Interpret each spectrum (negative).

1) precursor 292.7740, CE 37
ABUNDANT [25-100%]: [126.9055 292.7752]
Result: Reads as inorganic or metal-containing ion. Eluted at 10.5 min.

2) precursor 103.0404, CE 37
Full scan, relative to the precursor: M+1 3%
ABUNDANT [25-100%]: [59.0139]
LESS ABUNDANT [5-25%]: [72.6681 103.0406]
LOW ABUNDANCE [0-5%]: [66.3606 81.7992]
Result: Ion formula C4H7O3-; adduct and structure open. A better scan would help confirm this. Eluted at 10.6 min.
Annotated peaks: 59.0139: C2H3O2-; 103.0406: C4H7O3- precursor

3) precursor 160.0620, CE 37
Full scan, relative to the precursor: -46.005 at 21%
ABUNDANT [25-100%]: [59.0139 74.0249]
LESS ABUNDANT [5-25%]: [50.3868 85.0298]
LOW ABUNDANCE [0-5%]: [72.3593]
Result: Ion formula C6H10NO4-; adduct and structure open. Eluted at 10.7 min.
Annotated peaks: 59.0139: C2H3O2-; 74.0249: C2H4NO2-; 85.0298: C4H5O2-

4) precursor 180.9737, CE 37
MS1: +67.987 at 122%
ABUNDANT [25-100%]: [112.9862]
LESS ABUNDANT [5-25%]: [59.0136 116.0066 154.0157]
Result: Likely salt cluster ion: C3HO4F3Na-. Eluted at 10.6 min.

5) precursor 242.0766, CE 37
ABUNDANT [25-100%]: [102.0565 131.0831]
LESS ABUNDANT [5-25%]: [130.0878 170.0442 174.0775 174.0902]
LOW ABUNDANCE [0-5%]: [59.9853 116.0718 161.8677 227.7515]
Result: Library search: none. Formula: undetermined. The spectrum may be mixed. Eluted at 10.7 min.

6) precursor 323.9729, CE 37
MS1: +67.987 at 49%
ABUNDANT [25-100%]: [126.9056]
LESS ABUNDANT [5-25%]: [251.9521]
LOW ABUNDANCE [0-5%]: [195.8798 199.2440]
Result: Reads as inorganic or metal-containing ion. Eluted at 10.6 min.

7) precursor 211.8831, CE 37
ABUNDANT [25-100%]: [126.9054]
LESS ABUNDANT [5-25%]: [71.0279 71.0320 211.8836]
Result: Reads as inorganic or metal-containing ion. Eluted at 10.6 min.

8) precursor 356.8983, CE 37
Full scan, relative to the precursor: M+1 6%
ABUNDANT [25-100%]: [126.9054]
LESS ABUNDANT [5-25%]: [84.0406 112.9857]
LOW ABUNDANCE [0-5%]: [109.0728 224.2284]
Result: Reads as inorganic or metal-containing ion. Eluted at 10.6 min.

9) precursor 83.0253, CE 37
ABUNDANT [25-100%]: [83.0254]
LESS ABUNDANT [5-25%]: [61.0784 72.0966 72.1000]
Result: Ion formula C3H3N2O-; adduct and structure open. Eluted at 10.5 min.

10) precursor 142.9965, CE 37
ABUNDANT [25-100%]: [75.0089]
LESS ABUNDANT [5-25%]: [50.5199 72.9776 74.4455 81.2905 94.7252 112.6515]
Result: Tentative composition C3H4NaO5-. This ion alone may not settle the call. Eluted at 10.4 min.
Annotated peaks: 75.0089: C2H3O3-

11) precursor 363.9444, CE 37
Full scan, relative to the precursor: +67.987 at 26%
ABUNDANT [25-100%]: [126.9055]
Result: Reads as inorganic or metal-containing ion. A better scan would help confirm this. Eluted at 10.6 min.

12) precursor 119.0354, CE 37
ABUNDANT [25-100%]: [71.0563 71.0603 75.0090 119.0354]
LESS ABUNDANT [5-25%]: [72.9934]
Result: Ion formula C4H7O4-; adduct and structure open. Some main peaks are unassigned, so the spectrum may be mixed. Eluted at 10.6 min.

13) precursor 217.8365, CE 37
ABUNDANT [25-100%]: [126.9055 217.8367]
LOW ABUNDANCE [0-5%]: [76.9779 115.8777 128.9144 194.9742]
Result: Reads as inorganic or metal-containing ion. Eluted at 10.6 min.

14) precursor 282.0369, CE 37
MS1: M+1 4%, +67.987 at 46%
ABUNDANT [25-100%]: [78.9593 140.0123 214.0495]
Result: Likely glycerol-3-phosphoethanolamine, NCCOP(=O)(O)OCC(O)CO (C5H14NO6P, [M-H+HCOONa]-). This ion alone may not settle the call. Eluted at 10.6 min.
Annotated peaks: 78.9593: O3P- metaphosphate; 140.0123: C2H7NO4P- phosphoethanolamine; 214.0495: C5H13NO6P-

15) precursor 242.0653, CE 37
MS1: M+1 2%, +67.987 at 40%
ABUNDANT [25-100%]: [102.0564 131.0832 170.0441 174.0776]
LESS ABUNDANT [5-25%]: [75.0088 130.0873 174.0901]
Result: C8H13NNaO6-; most likely C7H13NO4 as [M-H+HCOONa]-. No structure assigned. This ion alone may not settle the call. Eluted at 10.7 min.
Annotated peaks: 75.0088: C2H3O3-; 102.0564: C4H8NO2-; 130.0873: C6H12NO2-; 170.0441: C5H9NNaO4-; 174.0776: C7H12NO4-

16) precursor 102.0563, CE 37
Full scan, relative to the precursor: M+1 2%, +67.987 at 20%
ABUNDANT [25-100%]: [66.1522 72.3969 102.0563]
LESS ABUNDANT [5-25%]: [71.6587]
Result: Tentative composition C4H8NO2-. May be an in-source fragment. Eluted at 10.7 min.

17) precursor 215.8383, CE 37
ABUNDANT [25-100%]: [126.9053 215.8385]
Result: Reads as inorganic or metal-containing ion. Eluted at 10.5 min.

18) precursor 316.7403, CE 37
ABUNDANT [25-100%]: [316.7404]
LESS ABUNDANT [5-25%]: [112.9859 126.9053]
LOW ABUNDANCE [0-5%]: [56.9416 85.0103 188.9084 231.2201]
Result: Reads as inorganic or metal-containing ion. Eluted at 10.7 min.

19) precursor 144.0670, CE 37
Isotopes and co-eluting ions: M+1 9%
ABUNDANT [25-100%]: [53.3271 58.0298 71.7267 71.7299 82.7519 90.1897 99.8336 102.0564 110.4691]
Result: Tentatively 4-acetamidobutanoate, CC(=O)NCCCC(=O)O (C6H11NO3, [M-H]-). Some main peaks are unassigned, so the spectrum may be mixed. Eluted at 10.7 min.

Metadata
Sample origin: Mus musculus
Mass spectrometer: Thermo Q Exactive Plus Orbitrap
This injection: treatment: 5 mM glutamine resupply after glutamine-free medium; genotype: wild type; time: 60 min after glutamine; material: primary hepatocytes; chromatography: Other; HILICpak VT50 2D column (150 mm x 2.0 mm, 5 µm particle size, Shodex, Japan)
Dataset: GLS2KO vs WT mouse hepatocytes
